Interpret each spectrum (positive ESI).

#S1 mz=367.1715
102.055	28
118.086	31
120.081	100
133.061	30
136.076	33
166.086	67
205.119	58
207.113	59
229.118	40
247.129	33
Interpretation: Mass differences fit C6H10O5 to 205.119. By mass alone: 166.086 C9H12NO2+, 136.076 C8H10NO+, 120.081 C8H10N+, 118.086 C5H12NO2+, 102.055 C4H8NO2+. Commonly read as 136.076 (tyrosine immonium), 120.081 (phenylalanine immonium), though other structures fit. Ranked ion formulas (unconfirmed): C14H27N2O9+ 0.39. Retention time: 30 s.

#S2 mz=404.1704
86.096	8	C5H12N+
91.054	6	C7H7+
137.060	23	C8H9O2+
180.102	5	C10H14NO2+
224.128	26	C12H18NO3+
236.092	14	C12H14NO4+
250.107	66	C13H16NO4+
251.111	10
268.118	13	C13H18NO5+
404.170	100	C21H26NO7+ precursor
Interpretation: Best ion formula, uncertain: C21H26NO7+. (p = 0.78). Retention time: 154 s.

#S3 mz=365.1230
59.050	2
91.054	4	C7H7+
119.049	5	C8H7O+
137.060	100	C8H9O2+
138.063	11
Interpretation: Ion C18H21O8+, likely [M+H]+ of C18H20O8; structure open. (p = 0.88). Retention time: 186 s.

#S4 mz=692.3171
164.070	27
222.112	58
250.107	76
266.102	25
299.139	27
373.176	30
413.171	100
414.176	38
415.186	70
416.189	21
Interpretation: Ranked ion formulas (unconfirmed): C37H46N3O10+ 0.14. Retention time: 204 s.

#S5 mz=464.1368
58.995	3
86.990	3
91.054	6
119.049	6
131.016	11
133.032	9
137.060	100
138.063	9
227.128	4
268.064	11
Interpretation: By mass alone: 137.060 C8H9O2+, 91.054 C7H7+. Ranked ion formulas (unconfirmed): C22H26NO8S+ 0.20. Retention time: 221 s.

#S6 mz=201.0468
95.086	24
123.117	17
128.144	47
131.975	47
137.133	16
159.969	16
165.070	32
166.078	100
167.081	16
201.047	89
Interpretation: The ion is C13H10Cl+. Retention time: 227 s.

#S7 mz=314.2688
81.070	21	C6H9+
93.070	16	C7H9+
95.085	30	C7H11+
140.107	30	C8H14NO+
149.060	15
158.118	100	C8H16NO2+
235.169	15
263.164	35
296.258	27	C18H34NO2+
314.269	68	C18H36NO3+ precursor
Interpretation: Ion C18H36NO3+, likely [M+H]+ of C18H35NO3; structure open. (p = 0.75). Retention time: 242 s.

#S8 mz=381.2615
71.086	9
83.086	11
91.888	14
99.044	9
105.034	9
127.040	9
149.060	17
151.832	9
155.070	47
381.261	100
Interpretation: By mass alone: 155.070 C8H11O3+, 127.040 C6H7O3+, 99.044 C5H7O2+, 83.086 C6H11+, 71.086 C5H11+. Retention time: 280 s.
